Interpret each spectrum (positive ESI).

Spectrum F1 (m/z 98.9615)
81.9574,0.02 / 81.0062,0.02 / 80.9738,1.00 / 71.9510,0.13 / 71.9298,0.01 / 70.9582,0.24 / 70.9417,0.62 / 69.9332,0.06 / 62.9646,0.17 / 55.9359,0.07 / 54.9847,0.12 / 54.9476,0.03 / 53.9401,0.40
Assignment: Reads as inorganic or metal-containing ion.

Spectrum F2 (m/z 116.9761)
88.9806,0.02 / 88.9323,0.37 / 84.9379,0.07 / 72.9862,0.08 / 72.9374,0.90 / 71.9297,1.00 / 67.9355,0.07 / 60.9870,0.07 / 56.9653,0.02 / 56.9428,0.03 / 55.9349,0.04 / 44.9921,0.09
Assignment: Reads as inorganic or metal-containing ion.

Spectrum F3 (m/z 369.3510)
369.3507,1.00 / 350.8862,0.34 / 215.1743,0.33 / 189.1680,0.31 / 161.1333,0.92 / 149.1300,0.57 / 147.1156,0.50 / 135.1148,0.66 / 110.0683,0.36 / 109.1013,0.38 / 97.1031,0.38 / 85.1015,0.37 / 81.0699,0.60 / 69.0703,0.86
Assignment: Small ions: 109.1013 C8H13+, 85.1015 C6H13+, 81.0699 C6H9+, 69.0703 C5H9+. No confident formula. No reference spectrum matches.

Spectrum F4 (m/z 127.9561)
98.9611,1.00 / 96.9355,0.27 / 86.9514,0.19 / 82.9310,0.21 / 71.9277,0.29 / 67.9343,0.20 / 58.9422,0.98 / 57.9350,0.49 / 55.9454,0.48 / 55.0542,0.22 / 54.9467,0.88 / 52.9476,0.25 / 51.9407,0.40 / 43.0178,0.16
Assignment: Reads as inorganic or metal-containing ion.

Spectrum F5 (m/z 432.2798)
416.2583,0.03 / 415.2511,0.10 C18H39O10+ loss of NH3 / 371.2249,0.03 / 221.1333,0.02 / 177.1118,0.14 C8H17O4+ / 175.0962,0.02 / 134.0887,0.02 / 133.0855,0.56 C6H13O3+ / 131.0704,0.03 / 90.0631,0.02 / 89.0600,1.00 C4H9O2+ / 87.0445,0.05 C4H7O2+ / 73.0660,0.03 / 45.0341,0.34 C2H5O+
Assignment: Likely Nonaethylene glycol, OCCOCCOCCOCCOCCOCCOCCOCCOCCO (C18H38O10, [M+NH4]+).
Candidates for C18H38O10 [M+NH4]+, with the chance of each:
Nonaethylene glycol, OCCOCCOCCOCCOCCOCCOCCOCCOCCO 86%
not listed 14%

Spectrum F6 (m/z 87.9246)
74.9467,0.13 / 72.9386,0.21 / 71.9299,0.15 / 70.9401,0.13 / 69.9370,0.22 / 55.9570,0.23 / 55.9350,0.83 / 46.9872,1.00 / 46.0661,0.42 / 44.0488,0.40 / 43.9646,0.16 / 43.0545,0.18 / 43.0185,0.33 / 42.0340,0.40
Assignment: No confident formula. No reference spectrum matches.

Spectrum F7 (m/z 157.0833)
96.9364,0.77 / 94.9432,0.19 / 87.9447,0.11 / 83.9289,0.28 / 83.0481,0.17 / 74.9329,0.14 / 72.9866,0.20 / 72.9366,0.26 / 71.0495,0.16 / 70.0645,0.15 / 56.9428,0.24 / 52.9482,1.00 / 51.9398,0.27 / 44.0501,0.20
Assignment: Reads as inorganic or metal-containing ion.

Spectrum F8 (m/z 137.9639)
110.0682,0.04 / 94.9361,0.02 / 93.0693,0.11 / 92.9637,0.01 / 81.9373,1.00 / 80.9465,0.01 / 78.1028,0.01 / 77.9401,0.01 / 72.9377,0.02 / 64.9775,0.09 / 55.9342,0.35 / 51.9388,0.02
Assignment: Reads as inorganic or metal-containing ion.

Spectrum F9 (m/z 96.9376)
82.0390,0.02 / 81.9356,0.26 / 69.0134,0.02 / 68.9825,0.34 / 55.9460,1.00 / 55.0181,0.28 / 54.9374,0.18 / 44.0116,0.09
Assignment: Reads as inorganic or metal-containing ion.

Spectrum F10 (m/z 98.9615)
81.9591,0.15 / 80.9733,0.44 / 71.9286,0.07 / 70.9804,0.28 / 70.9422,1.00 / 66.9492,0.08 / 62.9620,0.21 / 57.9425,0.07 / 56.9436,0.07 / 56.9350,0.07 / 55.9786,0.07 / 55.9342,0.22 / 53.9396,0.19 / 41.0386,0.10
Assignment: Reads as inorganic or metal-containing ion.

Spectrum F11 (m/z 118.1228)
118.1222,0.21 C6H16NO+ precursor / 100.1122,0.37 C6H14N+ loss of H2O / 74.0967,0.16 C4H12N+ loss of C2H4O / 73.9377,0.04 / 72.9371,0.08 / 72.0810,0.40 C4H10N+ loss of C2H6O / 71.9287,0.04 / 59.0733,1.00 / 58.0654,0.77 C3H8N+ loss of C3H8O / 46.9872,0.02 / 46.0656,0.08 C2H8N+ loss of C4H8O / 45.0343,0.21 C2H5O+ loss of C4H11N / 44.0502,0.47 C2H6N+ loss of C4H10O / 42.0342,0.03
Assignment: Likely N,N-Diethylethanolamine, CCN(CC)CCO (C6H15NO, [M+H]+). Class: Organonitrogen compounds.
Candidates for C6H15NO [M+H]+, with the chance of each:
N,N-Diethylethanolamine, CCN(CC)CCO 80%
not listed 20%

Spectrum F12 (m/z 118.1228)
118.1222,0.19 C6H16NO+ precursor / 100.1125,0.27 C6H14N+ loss of H2O / 74.0964,0.11 C4H12N+ loss of C2H4O / 73.9370,0.04 / 72.9364,0.13 / 72.0812,0.47 C4H10N+ loss of C2H6O / 71.9292,0.05 / 62.9822,0.03 / 59.0734,1.00 / 58.0653,0.72 C3H8N+ loss of C3H8O / 46.9873,0.05 / 46.0652,0.05 C2H8N+ loss of C4H8O / 45.0342,0.24 C2H5O+ loss of C4H11N / 44.0501,0.54 C2H6N+ loss of C4H10O
Assignment: Likely N,N-Diethylethanolamine, CCN(CC)CCO (C6H15NO, [M+H]+).
Candidates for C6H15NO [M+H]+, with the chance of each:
N,N-Diethylethanolamine, CCN(CC)CCO 80%
not listed 20%

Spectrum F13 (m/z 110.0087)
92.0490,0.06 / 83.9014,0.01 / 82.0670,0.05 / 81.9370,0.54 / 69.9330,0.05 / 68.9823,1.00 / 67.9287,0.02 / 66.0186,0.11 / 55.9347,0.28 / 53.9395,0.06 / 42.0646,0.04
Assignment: Reads as inorganic or metal-containing ion.

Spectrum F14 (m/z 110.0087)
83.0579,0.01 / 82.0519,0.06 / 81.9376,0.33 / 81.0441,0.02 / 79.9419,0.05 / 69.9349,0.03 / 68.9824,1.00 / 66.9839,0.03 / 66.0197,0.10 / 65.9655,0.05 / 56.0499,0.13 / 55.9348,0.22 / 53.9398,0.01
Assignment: Reads as inorganic or metal-containing ion.

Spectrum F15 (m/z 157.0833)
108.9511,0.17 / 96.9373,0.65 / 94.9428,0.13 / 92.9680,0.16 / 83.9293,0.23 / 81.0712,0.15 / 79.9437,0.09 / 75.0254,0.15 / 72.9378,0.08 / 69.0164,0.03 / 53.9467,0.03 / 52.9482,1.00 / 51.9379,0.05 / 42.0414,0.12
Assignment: Reads as inorganic or metal-containing ion.

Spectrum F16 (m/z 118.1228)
118.1218,0.26 C6H16NO+ precursor / 100.1119,0.26 C6H14N+ loss of H2O / 74.0963,0.16 C4H12N+ loss of C2H4O / 73.9376,0.05 / 72.9358,0.11 / 72.0814,0.64 C4H10N+ loss of C2H6O / 71.9299,0.05 / 59.0732,1.00 / 58.0654,0.82 C3H8N+ loss of C3H8O / 55.9347,0.03 / 46.9873,0.04 / 46.0657,0.12 C2H8N+ loss of C4H8O / 45.0342,0.31 C2H5O+ loss of C4H11N / 44.0502,0.74 C2H6N+ loss of C4H10O
Assignment: Likely N,N-Diethylethanolamine, CCN(CC)CCO (C6H15NO, [M+H]+). Class: Organonitrogen compounds.
Candidates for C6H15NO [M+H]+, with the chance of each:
N,N-Diethylethanolamine, CCN(CC)CCO 80%
not listed 20%

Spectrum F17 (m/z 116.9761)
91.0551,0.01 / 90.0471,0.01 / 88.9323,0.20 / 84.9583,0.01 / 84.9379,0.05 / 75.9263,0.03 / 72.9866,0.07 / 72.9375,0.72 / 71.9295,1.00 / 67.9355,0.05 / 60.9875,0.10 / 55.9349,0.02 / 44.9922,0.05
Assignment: Reads as inorganic or metal-containing ion.

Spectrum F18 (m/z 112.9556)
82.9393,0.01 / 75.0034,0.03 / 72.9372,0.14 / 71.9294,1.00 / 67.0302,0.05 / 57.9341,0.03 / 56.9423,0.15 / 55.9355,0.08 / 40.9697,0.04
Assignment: Reads as inorganic or metal-containing ion.

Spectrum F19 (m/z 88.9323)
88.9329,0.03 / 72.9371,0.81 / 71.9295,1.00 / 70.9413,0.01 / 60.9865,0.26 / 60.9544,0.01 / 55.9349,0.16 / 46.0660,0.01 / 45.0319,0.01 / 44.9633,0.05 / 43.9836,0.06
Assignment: Reads as inorganic or metal-containing ion.

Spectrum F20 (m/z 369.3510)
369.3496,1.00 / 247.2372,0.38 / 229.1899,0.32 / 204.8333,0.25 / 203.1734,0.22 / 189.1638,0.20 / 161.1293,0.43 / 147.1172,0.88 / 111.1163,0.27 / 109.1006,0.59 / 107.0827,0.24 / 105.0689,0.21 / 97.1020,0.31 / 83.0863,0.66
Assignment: The ion is C27H45+.

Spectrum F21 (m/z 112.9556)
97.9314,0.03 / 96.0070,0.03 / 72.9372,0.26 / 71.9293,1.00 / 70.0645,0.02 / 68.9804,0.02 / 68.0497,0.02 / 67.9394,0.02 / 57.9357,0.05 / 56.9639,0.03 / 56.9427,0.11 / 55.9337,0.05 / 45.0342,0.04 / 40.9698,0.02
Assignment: Reads as inorganic or metal-containing ion.

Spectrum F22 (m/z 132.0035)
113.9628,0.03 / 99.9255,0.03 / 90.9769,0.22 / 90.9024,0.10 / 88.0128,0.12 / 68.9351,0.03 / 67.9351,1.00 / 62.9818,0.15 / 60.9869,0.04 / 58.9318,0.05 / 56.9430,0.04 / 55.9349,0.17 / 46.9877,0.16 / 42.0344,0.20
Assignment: Reads as inorganic or metal-containing ion.

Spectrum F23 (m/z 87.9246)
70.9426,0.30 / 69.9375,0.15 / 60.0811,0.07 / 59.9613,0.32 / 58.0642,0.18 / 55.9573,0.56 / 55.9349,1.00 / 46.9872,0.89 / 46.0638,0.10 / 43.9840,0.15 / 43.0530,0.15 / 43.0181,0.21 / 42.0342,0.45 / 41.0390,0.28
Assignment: Reads as inorganic or metal-containing ion.

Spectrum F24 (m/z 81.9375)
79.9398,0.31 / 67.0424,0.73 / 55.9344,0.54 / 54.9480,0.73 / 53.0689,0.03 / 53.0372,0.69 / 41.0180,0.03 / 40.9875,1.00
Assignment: Reads as inorganic or metal-containing ion.

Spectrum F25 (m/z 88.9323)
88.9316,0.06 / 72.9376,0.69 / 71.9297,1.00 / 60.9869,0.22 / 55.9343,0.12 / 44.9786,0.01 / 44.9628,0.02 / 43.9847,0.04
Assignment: Reads as inorganic or metal-containing ion.

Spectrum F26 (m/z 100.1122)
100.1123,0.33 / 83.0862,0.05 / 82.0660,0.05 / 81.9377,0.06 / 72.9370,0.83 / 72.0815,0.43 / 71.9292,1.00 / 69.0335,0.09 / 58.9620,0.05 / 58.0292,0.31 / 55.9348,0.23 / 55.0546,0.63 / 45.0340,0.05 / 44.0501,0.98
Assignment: C6H14N+; most likely C6H13N as [M+H]+. No structure assigned.

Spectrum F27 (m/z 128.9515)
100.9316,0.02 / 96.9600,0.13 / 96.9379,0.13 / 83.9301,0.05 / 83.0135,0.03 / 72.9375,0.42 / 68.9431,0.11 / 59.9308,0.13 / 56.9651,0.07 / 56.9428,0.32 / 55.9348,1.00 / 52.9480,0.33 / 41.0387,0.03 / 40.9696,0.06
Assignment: Reads as inorganic or metal-containing ion.

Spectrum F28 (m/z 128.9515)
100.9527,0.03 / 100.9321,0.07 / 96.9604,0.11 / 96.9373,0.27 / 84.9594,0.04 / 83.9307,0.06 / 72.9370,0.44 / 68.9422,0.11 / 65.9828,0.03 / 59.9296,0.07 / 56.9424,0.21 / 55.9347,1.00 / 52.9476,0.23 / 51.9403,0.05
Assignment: Reads as inorganic or metal-containing ion.

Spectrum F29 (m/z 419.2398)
419.2392,1.00 C20H31N6O4+ precursor / 402.2147,0.16 C20H28N5O4+ loss of NH3 / 340.2115,0.04 C19H26N5O+ loss of CH5NO3 / 305.1629,0.06 / 292.1641,0.05 C15H22N3O3+ / 271.1541,0.05 C15H19N4O+ / 245.1279,0.05 C14H17N2O2+ / 217.1350,0.12 / 175.1173,0.33 / 130.0963,0.04 C5H12N3O+ / 116.0713,0.06 C5H10NO2+ / 115.0829,0.07 / 70.0650,0.15 C4H8N+ / 60.0574,0.07
Assignment: The ion is C20H31N6O4+.

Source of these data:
Source: Homo sapiens
Mass spectrometer: 6545 Q-TOF LC/MS
Title: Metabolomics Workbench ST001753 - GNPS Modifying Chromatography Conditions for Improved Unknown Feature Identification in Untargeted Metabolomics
